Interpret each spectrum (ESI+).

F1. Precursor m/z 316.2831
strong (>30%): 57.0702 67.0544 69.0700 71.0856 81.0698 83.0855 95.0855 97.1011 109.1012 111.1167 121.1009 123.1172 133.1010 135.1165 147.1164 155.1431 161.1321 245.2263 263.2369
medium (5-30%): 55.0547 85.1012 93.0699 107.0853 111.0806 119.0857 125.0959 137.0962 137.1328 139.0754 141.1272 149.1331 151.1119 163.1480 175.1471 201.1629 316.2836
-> Likely formula C18H34O3 ([M+NH4]+, ion C18H38NO3+). It comes off at 365 s.
Peak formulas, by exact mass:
  55.0547 C4H7+
  57.0702 C4H9+
  67.0544 C5H7+
  69.0700 C5H9+
  71.0856 C5H11+
  81.0698 C6H9+
  83.0855 C6H11+
  85.1012 C6H13+
  93.0699 C7H9+
  95.0855 C7H11+
  97.1011 C7H13+
  107.0853 C8H11+
  109.1012 C8H13+
  111.0806 C7H11O+
  111.1167 C8H15+
  119.0857 C9H11+
  121.1009 C9H13+
  123.1172 C9H15+
  125.0959 C8H13O+
  133.1010 C10H13+
  135.1165 C10H15+
  137.0962 C9H13O+
  137.1328 C10H17+
  139.0754 C8H11O2+
  141.1272 C9H17O+
  147.1164 C11H15+
  149.1331 C11H17+
  151.1119 C10H15O+
  155.1431 C10H19O+
  161.1321 C12H17+
  163.1480 C12H19+
  245.2263 C18H29+
  263.2369 C18H31O+
  316.2836 C18H38NO3+ (precursor)
Chance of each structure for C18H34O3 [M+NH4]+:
  FA 18:1+1O, CCCCCCCCC1OC1CCCCCCCC(=O)O: 0.30
  10-Oxooctadecanoic acid, CCCCCCCCC(=O)CCCCCCCCC(=O)O: 0.09
  something else: 0.61

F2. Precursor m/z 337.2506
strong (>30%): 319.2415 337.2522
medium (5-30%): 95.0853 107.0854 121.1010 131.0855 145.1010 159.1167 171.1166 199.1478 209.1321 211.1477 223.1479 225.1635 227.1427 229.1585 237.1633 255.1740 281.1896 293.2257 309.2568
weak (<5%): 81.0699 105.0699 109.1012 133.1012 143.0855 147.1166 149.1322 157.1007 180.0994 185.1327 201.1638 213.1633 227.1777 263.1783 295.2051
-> The ion is C24H33O+. This scan alone may not settle the call. It comes off at 372 s.
Peak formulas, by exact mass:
  81.0699 C6H9+
  95.0853 C7H11+
  105.0699 C8H9+
  107.0854 C8H11+
  109.1012 C8H13+
  121.1010 C9H13+
  131.0855 C10H11+
  133.1012 C10H13+
  143.0855 C11H11+
  145.1010 C11H13+
  147.1166 C11H15+
  149.1322 C11H17+
  157.1007 C12H13+
  159.1167 C12H15+
  171.1166 C13H15+
  185.1327 C14H17+
  199.1478 C15H19+
  201.1638 C15H21+
  209.1321 C16H17+
  211.1477 C16H19+
  213.1633 C16H21+
  223.1479 C17H19+
  225.1635 C17H21+
  227.1427 C16H19O+
  229.1585 C16H21O+
  237.1633 C18H21+
  255.1740 C18H23O+
  263.1783 C20H23+
  281.1896 C20H25O+
  293.2257 C22H29+
  295.2051 C21H27O+
  309.2568 C23H33+
  319.2415 C24H31+
  337.2522 C24H33O+ (precursor)

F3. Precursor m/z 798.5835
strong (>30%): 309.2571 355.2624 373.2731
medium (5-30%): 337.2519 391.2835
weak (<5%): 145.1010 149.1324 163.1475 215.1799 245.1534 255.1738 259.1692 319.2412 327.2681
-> Likely 12-Ketolithocholic acid, CC(CCC(=O)O)C1CCC2C3CCC4CC(O)CCC4(C)C3CC(=O)C12C or a close isomer (C24H38O4, [2M+NH4]+). Class: Steroids and steroid derivatives. Another ion of the same compound would help confirm this. It comes off at 371 s.
Peak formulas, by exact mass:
  309.2571 C23H33+
  337.2519 C24H33O+
  355.2624 C24H35O2+
  373.2731 C24H37O3+
  391.2835 C24H39O4+

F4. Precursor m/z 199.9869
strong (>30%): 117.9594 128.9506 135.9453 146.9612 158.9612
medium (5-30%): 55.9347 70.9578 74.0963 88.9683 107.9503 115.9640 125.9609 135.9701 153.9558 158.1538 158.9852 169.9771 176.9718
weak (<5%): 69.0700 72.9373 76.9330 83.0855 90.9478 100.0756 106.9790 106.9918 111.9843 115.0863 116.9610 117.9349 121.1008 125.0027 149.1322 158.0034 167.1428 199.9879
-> Reads as inorganic or metal-containing ion. It comes off at 369 s.

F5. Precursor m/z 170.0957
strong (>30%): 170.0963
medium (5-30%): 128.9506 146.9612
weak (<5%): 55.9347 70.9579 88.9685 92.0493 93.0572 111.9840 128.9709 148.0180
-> Tentative composition C12H12N+. It comes off at 370 s.

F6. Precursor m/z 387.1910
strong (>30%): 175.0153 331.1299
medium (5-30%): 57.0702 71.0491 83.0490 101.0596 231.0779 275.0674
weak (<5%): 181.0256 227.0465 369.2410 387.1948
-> Tentative composition C21H27N2O5+. It comes off at 369 s.
Peak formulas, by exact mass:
  57.0702 C4H9+
  71.0491 C4H7O+
  83.0490 C5H7O+
  101.0596 C5H9O2+
  331.1299 C17H19N2O5+
  387.1948 C21H27N2O5+ (precursor)

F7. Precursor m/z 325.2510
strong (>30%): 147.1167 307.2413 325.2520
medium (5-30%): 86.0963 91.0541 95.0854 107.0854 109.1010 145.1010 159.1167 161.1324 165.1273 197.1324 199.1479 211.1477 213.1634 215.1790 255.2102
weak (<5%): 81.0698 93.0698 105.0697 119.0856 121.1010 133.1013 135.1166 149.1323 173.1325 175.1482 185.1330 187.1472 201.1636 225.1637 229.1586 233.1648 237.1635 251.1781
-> Precursor loses H2O to 307.2413. Fragments with one fitting formula: 165.1273 C11H17O+, 161.1324 C12H17+, 159.1167 C12H15+, 147.1167 C11H15+, 145.1010 C11H13+, 133.1013 C10H13+, 121.1010 C9H13+, 119.0856 C9H11+, 109.1010 C8H13+, 107.0854 C8H11+, 105.0697 C8H9+, 95.0854 C7H11+, 91.0541 C7H7+, 86.0963 C5H12N+. No formula scored well. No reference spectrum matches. It comes off at 377 s.

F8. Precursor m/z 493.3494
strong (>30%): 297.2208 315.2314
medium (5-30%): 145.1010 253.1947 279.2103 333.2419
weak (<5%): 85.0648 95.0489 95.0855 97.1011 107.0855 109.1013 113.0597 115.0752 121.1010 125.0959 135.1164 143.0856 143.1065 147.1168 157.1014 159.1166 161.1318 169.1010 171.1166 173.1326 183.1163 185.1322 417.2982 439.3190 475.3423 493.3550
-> Likely formula C29H48O6 ([M+H]+, ion C29H49O6+). It comes off at 380 s.
Peak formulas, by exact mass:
  145.1010 C11H13+
  147.1168 C11H15+
  159.1166 C12H15+
  253.1947 C19H25+
  315.2314 C21H31O2+
  333.2419 C21H33O3+
  493.3550 C29H49O6+ (precursor)

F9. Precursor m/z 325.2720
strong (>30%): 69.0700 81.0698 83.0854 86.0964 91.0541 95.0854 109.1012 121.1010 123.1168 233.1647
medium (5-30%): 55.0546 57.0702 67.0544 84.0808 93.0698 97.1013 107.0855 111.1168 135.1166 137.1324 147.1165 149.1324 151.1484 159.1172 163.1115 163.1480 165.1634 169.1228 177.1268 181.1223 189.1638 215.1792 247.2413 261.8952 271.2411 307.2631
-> Precursor loses 3 H2O to 271.2411. Fragments with one fitting formula: 165.1634 C12H21+, 163.1480 C12H19+, 151.1484 C11H19+, 149.1324 C11H17+, 137.1324 C10H17+, 135.1166 C10H15+, 123.1168 C9H15+, 121.1010 C9H13+, 111.1168 C8H15+, 109.1012 C8H13+, 107.0855 C8H11+, 97.1013 C7H13+, 95.0854 C7H11+, 93.0698 C7H9+, 91.0541 C7H7+, 86.0964 C5H12N+, 84.0808 C5H10N+, 83.0854 C6H11+, 81.0698 C6H9+, 69.0700 C5H9+, 67.0544 C5H7+, 57.0702 C4H9+, 55.0546 C4H7+. Commonly read as 91.0541 (benzyl or tropylium), 86.0964 (leucine or isoleucine immonium), though other structures fit. No formula scored well. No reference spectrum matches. It comes off at 363 s.

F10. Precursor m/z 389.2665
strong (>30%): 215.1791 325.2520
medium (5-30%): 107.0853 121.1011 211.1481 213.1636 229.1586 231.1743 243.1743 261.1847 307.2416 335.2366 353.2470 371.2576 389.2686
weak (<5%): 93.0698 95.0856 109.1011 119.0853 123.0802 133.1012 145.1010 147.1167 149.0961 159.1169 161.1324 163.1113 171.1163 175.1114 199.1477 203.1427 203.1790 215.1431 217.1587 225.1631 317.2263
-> [M+H]+ of C24H36O4; a weak lead is 3,12-Diketocholanic acid, CC(CCC(=O)O)C1CCC2C3CCC4CC(=O)CCC4(C)C3CC(=O)C12C or something close to it. Class: Steroids and steroid derivatives. It comes off at 366 s.
Peak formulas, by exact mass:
  107.0853 C8H11+
  109.1011 C8H13+
  119.0853 C9H11+
  121.1011 C9H13+
  147.1167 C11H15+
  211.1481 C16H19+
  213.1636 C16H21+
  215.1791 C16H23+
  217.1587 C15H21O+
  229.1586 C16H21O+
  231.1743 C16H23O+
  243.1743 C17H23O+
  261.1847 C17H25O2+
  307.2416 C23H31+
  325.2520 C23H33O+
  335.2366 C24H31O+
  353.2470 C24H33O2+
  371.2576 C24H35O3+
  389.2686 C24H37O4+ (precursor)
Chance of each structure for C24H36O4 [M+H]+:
  3,12-Diketocholanic acid, CC(CCC(=O)O)C1CCC2C3CCC4CC(=O)CCC4(C)C3CC(=O)C12C: 0.40
  7,12-Dioxo-5beta-cholan-24-oic acid, CC(CCC(=O)O)C1CCC2C3C(=O)CC4CCCCC4(C)C3CC(=O)C12C: 0.04
  something else: 0.56

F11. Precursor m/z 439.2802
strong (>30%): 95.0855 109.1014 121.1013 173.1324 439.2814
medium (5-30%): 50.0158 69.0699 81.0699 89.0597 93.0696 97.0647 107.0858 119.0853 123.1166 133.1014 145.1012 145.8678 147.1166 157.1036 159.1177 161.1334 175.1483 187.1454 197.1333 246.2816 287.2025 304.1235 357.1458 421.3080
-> Tentative composition C26H40NaO4+. It comes off at 383 s.
Peak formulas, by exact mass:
  50.0158 C4H2+•
  69.0699 C5H9+
  81.0699 C6H9+
  93.0696 C7H9+
  95.0855 C7H11+
  97.0647 C6H9O+
  107.0858 C8H11+
  109.1014 C8H13+
  119.0853 C9H11+
  121.1013 C9H13+
  123.1166 C9H15+
  133.1014 C10H13+
  145.1012 C11H13+
  147.1166 C11H15+
  173.1324 C13H17+
  175.1483 C13H19+
  439.2814 C26H40NaO4+ (precursor)

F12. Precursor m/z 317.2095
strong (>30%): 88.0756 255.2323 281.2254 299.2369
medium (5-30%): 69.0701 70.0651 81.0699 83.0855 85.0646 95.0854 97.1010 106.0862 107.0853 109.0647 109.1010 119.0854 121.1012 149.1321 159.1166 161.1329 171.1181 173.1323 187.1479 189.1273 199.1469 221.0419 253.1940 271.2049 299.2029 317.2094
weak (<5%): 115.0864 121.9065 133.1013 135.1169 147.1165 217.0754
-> The ion is C20H29O3+. Much of the strong signal is not assigned to this ion. It comes off at 367 s.

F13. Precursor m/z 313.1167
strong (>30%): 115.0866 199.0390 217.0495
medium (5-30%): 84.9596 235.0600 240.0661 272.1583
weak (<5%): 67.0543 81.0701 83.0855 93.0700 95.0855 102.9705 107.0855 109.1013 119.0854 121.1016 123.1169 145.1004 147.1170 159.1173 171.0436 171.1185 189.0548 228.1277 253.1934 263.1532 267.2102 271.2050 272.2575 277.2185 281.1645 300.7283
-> Formula candidates: C17H17N2O4+, score 0.57. Top candidate: [M+H]+ of C17H16N2O4. Under C17H17N2O4+: assigned ions: 240.0661 C14H10NO3+, 217.0495 C12H9O4+, 199.0390 C12H7O3+, 115.0866 C5H11N2O+. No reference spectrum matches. It comes off at 371 s.

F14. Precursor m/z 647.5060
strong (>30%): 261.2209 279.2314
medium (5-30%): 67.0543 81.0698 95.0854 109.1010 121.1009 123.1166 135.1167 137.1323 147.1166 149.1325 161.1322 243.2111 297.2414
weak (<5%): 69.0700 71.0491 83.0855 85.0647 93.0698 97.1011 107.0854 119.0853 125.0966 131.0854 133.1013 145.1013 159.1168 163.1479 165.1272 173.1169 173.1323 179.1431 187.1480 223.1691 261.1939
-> Formula candidates: C36H71O9+, score 0.82. Top candidate: [M+H]+ of C36H70O9. Under C36H71O9+: fragments: 297.2414 C18H33O3+, 279.2314 C18H31O2+, 261.2209 C18H29O+, 243.2111 C18H27+, 187.1480 C14H19+, 179.1431 C12H19O+, 173.1323 C13H17+, 173.1169 C9H17O3+, 165.1272 C11H17O+, 161.1322 C12H17+, 159.1168 C12H15+, 149.1325 C11H17+, 147.1166 C11H15+, 137.1323 C10H17+, 135.1167 C10H15+, 133.1013 C10H13+, 123.1166 C9H15+, 121.1009 C9H13+, 109.1010 C8H13+, 97.1011 C7H13+, 95.0854 C7H11+, 81.0698 C6H9+, 67.0543 C5H7+. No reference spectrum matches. It comes off at 380 s.

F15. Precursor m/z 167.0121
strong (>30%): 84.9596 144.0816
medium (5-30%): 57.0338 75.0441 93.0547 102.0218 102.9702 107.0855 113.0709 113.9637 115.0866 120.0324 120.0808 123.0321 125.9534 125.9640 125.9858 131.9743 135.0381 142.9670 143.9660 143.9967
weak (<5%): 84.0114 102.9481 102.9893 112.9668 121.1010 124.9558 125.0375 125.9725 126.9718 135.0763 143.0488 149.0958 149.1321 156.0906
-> Probably not a sample metabolite as such: calcium adduct ion, CaC5H7N2O2+. It comes off at 374 s.

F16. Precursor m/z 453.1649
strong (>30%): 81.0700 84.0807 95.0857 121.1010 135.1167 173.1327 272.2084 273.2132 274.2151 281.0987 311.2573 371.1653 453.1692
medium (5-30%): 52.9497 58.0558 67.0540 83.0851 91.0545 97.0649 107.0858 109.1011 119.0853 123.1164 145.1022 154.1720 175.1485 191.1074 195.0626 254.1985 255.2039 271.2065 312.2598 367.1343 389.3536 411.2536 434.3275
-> Fragments with one fitting formula: 173.1327 C13H17+, 135.1167 C10H15+, 123.1164 C9H15+, 121.1010 C9H13+, 119.0853 C9H11+, 109.1011 C8H13+, 107.0858 C8H11+, 97.0649 C6H9O+, 95.0857 C7H11+, 91.0545 C7H7+, 84.0807 C5H10N+, 83.0851 C6H11+, 81.0700 C6H9+, 67.0540 C5H7+. Commonly read as 91.0545 (benzyl or tropylium), 84.0807 (lysine or pipecolate immonium), though other structures fit. No formula scored well. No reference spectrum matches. It comes off at 380 s.

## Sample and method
Sample origin: Capra hircus
Mass spectrometer: Q Exactive
Material: feces
Extract: 50% methanol
Method: LC-MS/MS, Q Exactive, DDA
Project: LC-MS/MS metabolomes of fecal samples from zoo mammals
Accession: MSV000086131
